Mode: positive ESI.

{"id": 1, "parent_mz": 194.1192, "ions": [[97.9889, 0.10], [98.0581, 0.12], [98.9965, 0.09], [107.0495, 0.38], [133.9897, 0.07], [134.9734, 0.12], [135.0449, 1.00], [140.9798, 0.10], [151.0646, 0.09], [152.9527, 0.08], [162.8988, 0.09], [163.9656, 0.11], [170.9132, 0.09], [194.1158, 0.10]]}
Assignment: Losses from the precursor: C3H9N to 135.0449. By mass alone: 107.0495 C7H7O+. Observed at 281 s.

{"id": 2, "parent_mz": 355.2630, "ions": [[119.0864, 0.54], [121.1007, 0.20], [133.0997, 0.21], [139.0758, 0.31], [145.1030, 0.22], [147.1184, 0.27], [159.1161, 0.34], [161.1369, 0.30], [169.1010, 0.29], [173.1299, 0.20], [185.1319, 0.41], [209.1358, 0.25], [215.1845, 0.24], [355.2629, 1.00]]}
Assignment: The ion is C24H35O2+. Observed at 286 s.

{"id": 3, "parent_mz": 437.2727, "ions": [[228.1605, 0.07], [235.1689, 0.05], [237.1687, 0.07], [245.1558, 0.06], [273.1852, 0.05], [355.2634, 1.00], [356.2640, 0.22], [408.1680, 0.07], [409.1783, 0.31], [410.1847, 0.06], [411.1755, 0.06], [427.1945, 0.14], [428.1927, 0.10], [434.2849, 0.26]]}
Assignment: Tentative composition C25H41O4S+. This scan alone may not settle the call. Much of the strong signal is not assigned to this ion. Observed at 291 s.

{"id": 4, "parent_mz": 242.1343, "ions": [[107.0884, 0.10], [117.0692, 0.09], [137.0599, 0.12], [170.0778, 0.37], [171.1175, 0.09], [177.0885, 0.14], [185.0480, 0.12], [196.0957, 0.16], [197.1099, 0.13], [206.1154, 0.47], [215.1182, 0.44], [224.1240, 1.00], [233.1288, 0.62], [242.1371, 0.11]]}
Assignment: Losses from the precursor: H2O to 224.1240. Observed at 292 s.

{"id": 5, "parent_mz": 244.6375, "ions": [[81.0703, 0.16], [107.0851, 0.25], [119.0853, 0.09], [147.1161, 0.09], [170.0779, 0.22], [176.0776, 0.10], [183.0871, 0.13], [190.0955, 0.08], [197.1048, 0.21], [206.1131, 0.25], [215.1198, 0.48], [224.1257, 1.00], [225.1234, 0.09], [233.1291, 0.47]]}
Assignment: No annotation. Observed at 293 s.

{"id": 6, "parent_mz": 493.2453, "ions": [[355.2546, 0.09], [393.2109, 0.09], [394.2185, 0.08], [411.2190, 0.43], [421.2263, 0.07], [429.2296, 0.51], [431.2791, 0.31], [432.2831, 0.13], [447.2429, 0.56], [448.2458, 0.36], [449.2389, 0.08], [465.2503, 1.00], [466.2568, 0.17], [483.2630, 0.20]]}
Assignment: Tentative composition C27H33N4O5+. This scan alone may not settle the call. Confidence 0.81. Observed at 295 s.
Fragment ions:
- 393.2109: C19H29N4O5+
- 429.2296: C26H29N4O2+ (loss of CH2O2 + H2O)
- 448.2458: C26H32N4O3+•
- 465.2503: C26H33N4O4+ (loss of CO)

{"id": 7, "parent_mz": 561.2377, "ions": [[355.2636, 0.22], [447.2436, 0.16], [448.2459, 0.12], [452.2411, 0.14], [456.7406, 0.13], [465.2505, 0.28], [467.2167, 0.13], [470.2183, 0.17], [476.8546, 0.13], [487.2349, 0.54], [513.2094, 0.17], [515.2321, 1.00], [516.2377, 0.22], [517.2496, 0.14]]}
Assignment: Losses from the precursor: CO2 to 517.2496, CH2O2 to 515.2321, C2H2O3 to 487.2349. Observed at 295 s.

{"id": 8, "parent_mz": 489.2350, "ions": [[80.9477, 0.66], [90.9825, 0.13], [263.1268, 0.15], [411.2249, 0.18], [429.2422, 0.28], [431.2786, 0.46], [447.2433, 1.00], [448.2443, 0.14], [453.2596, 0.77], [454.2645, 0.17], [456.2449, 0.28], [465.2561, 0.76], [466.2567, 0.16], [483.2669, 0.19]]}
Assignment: Losses from the precursor: HCl to 453.2596. Observed at 296 s.

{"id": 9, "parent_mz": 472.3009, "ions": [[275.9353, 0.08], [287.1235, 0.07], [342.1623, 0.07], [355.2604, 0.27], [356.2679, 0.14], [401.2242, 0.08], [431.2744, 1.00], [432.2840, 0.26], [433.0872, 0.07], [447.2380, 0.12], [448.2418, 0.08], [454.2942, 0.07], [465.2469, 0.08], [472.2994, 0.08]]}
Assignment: Tentative composition C26H43NNaO5+. This scan alone may not settle the call. Confidence 0.64. Observed at 296 s.
Chance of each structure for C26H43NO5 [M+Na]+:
- glycodeoxycholic acid, CC(CCC(=O)NCC(=O)O)C1CCC2C3CCC4CC(O)CCC4(C)C3CC(O)C12C 0.15
- CC(CCC(=O)O)C1CCC2C3CCC4CC(OC(=O)CN)CCC4(C)C3CC(O)C12C 0.03
- none of these 0.82
Fragment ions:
- 355.2604: C22H36NaO2+
- 356.2679: C22H37NaO2+•
- 431.2744: C24H40NaO5+ (loss of C2H3N)
- 432.2840: C24H41NaO5+•
- 454.2942: C26H41NNaO4+ (loss of H2O)
- 472.2994: precursor

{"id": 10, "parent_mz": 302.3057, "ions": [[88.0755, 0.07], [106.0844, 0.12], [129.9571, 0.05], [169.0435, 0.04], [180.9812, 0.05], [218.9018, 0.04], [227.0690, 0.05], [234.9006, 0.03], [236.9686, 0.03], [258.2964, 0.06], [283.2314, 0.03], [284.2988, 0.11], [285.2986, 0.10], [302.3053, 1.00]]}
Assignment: Tentative composition C18H40NO2+. Observed at 302 s.

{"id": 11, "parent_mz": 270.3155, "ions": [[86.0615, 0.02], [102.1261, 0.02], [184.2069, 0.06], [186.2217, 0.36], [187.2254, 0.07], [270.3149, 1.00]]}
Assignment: The ion is C18H40N+. Class: Organonitrogen compounds. This scan alone may not settle the call. Confidence 0.98. Observed at 322 s.
Fragment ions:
- 184.2069: C12H26N+ (loss of C6H14)
- 186.2217: C12H28N+ (loss of C6H12)
- 270.3149: precursor

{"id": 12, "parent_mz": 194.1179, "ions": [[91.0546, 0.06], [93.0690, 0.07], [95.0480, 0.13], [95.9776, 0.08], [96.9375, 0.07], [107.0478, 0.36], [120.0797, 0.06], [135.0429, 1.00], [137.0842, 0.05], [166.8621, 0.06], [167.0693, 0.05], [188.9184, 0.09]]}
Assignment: The ion is C11H16NO2+. This scan alone may not settle the call. Observed at 328 s.

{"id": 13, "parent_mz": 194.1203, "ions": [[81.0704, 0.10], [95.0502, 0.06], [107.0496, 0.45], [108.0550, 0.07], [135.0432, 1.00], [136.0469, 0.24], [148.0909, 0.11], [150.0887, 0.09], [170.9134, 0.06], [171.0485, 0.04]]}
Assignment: Not annotated. Observed at 348 s.

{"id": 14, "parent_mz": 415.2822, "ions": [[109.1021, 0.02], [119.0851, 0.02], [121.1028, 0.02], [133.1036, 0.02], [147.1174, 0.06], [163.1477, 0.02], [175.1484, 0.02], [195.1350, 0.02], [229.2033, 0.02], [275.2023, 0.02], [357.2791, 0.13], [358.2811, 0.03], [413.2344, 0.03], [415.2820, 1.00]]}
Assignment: [M+Na]+ of C24H40O4; a weak lead is ChenoDeoxyCholic acid, CC(CCC(=O)O)C1CCC2C3C(O)CC4CC(O)CCC4(C)C3CCC12C or something close to it. Confidence 0.68. Observed at 350 s.
Chance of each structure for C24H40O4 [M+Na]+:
- Deoxycholic acid, CC(CCC(=O)O)C1CCC2C3CCC4CC(O)CCC4(C)C3CC(O)C12C 0.07
- ChenoDeoxyCholic acid, CC(CCC(=O)O)C1CCC2C3C(O)CC4CC(O)CCC4(C)C3CCC12C 0.05
- 1beta,3alpha-Dihydroxy-5beta-cholan-24-oic Acid, CC(CCC(=O)O)C1CCC2C3CCC4CC(O)CC(O)C4(C)C3CCC12C 0.05
- CC(CCC(=O)O)C1CCC2C3C(O)C(O)C4CCCCC4(C)C3CCC12C 0.04
- Avideoxycholic acid, CC(CCC(=O)O)C1C(O)CC2C3CCC4CC(O)CCC4(C)C3CCC21C 0.04
- none of these 0.75
Fragment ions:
- 109.1021: C8H13+
- 119.0851: C9H11+
- 147.1174: C11H15+
- 163.1477: C12H19+
- 175.1484: C13H19+
- 195.1350: C10H20NaO2+
- 357.2791: C24H37O2+ (loss of H3NaO2)
- 415.2820: precursor

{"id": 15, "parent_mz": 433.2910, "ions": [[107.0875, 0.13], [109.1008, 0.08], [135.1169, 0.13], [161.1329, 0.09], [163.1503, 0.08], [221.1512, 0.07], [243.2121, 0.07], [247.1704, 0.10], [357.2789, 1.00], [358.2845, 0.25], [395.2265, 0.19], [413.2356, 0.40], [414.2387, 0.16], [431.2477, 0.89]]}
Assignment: The ion is C24H42NaO5+. This ion alone may not settle the call. Much of the strong signal is not assigned to this ion. Observed at 355 s.

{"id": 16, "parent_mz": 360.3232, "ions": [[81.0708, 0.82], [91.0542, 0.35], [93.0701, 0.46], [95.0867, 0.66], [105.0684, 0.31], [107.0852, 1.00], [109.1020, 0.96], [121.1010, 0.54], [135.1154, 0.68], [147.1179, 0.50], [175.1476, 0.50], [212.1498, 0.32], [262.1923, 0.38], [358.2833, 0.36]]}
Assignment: Tentative composition C22H43NNaO+. This ion alone may not settle the call. Observed at 361 s.

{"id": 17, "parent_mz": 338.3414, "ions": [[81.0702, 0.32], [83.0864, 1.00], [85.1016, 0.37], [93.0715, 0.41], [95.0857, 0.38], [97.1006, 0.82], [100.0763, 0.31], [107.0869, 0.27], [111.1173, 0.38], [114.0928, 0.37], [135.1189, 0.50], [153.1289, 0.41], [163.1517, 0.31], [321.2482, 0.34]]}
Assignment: The ion is C22H44NO+. This scan alone may not settle the call. Observed at 363 s.

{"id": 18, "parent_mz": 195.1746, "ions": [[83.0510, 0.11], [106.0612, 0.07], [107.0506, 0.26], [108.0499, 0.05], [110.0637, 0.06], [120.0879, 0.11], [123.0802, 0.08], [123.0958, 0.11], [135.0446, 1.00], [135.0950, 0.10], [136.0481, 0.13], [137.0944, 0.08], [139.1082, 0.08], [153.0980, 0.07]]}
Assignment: The ion is C13H23O+. This scan alone may not settle the call. Much of the strong signal is not assigned to this ion. Observed at 368 s.

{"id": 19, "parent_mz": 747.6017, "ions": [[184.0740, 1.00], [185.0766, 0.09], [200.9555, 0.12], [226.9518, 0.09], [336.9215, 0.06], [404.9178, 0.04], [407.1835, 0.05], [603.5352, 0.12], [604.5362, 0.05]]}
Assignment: Tentatively the lipid SM 36:1;O3 (C41H83N2O7P, [M+H]+). Confidence 0.58. Observed at 380 s.
Fragment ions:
- 184.0740: C5H15NO4P+

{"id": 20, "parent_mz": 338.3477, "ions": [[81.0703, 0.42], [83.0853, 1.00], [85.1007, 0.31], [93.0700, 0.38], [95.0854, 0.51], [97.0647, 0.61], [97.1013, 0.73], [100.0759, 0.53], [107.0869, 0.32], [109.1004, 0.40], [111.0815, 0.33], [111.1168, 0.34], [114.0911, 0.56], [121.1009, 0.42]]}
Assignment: By mass alone: 121.1009 C9H13+, 111.1168 C8H15+, 109.1004 C8H13+, 100.0759 C5H10NO+, 97.1013 C7H13+, 95.0854 C7H11+, 93.0700 C7H9+, 85.1007 C6H13+, 83.0853 C6H11+, 81.0703 C6H9+. Observed at 382 s.

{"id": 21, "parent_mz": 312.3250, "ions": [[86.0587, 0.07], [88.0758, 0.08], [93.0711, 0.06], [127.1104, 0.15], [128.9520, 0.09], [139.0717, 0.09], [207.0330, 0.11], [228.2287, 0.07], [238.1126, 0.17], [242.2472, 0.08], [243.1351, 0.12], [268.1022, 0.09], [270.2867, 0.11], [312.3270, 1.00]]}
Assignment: Tentative composition C20H42NO+. This scan alone may not settle the call. Observed at 385 s.

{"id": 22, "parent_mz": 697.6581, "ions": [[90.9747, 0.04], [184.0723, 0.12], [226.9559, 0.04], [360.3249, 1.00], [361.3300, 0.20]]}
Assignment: The ion is C44H86N2NaO2+. This scan alone may not settle the call. Confidence 0.96. Observed at 388 s.

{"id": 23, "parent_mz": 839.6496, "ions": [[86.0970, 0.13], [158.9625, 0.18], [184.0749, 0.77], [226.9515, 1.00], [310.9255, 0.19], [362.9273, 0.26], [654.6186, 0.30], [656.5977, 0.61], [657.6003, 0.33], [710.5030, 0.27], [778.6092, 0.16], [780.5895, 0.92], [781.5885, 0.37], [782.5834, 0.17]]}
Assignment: By mass alone: 86.0970 C5H12N+. Observed at 392 s.

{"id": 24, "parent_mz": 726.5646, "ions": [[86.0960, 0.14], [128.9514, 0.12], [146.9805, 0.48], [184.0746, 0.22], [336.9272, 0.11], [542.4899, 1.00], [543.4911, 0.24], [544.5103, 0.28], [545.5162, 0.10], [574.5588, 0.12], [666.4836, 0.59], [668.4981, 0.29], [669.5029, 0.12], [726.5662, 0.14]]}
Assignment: By mass alone: 86.0960 C5H12N+. Ranked ion formulas (unconfirmed): C45H76NO6+ (score 0.22, explains 68%). Observed at 393 s.

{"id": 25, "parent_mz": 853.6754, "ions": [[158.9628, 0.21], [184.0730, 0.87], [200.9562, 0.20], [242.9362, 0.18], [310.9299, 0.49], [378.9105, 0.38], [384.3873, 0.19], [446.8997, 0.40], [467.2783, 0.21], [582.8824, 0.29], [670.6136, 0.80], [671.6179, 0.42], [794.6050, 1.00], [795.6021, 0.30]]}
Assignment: Probably SM 42:1;O3, C47H95N2O7P, as [M+Na]+. Confidence 0.74. Observed at 394 s.
Fragment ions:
- 794.6050: C44H86NNaO7P+ (loss of C3H9N)
- 795.6021: C43H85N2NaO7P+ (loss of C4H10)

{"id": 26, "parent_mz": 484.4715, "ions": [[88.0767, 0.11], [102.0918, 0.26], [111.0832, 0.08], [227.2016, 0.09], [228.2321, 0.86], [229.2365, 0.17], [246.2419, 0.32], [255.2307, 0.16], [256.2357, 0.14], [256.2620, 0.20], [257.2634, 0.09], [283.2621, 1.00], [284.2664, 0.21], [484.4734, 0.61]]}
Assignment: Tentative composition C30H62NO3+. Confidence 0.84. Observed at 397 s.
Chance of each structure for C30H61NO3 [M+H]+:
- CCCCCCCCCCCCCCCC(=O)OCCN(CCO)CCCCCCCCCC (in silico) 0.10
- none of these 0.90
Fragment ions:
- 88.0767: C4H10NO+
- 102.0918: C5H12NO+
- 227.2016: C14H27O2+
- 228.2321: C14H30NO+
- 246.2419: C14H32NO2+
- 255.2307: C16H31O2+
- 256.2620: C16H34NO+
- 283.2621: C18H35O2+
- 484.4734: precursor

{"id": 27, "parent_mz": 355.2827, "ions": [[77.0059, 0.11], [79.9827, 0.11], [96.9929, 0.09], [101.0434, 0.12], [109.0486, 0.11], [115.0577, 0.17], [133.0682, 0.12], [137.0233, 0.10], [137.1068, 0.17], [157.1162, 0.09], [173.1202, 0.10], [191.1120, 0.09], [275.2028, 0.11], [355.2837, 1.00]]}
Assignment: Tentative composition C21H39O4+. This scan alone may not settle the call. Observed at 401 s.

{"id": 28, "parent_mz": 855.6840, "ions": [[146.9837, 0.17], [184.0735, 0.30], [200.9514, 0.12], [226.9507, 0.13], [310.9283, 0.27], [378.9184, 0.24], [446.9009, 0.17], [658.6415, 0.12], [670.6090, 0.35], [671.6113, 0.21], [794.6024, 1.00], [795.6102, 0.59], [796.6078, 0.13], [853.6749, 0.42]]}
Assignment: Tentatively the lipid SM 42:1;O3 (C47H95N2O7P, [M+Na]+). What was isolated is the M+2 isotope of that ion. Confidence 0.59. Observed at 405 s.

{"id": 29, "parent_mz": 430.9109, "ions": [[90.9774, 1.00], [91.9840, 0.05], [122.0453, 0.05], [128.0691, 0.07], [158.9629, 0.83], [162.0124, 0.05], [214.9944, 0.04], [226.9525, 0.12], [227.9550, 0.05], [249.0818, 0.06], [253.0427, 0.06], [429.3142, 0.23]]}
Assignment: Likely salt cluster ion: C6H6O12Na7+. Confidence 0.84. Observed at 406 s.

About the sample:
Acquired on: maXis
Preparation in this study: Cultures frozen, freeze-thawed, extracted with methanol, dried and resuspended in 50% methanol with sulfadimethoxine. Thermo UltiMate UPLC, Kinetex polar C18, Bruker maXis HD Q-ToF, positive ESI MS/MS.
Medium: fecal culture medium with bile salts
Method: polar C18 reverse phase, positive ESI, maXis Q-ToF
Extract: methanol
Time: 72 h anaerobic incubation
Run type: medium control
Strain: Prevotella histicola F0411
Data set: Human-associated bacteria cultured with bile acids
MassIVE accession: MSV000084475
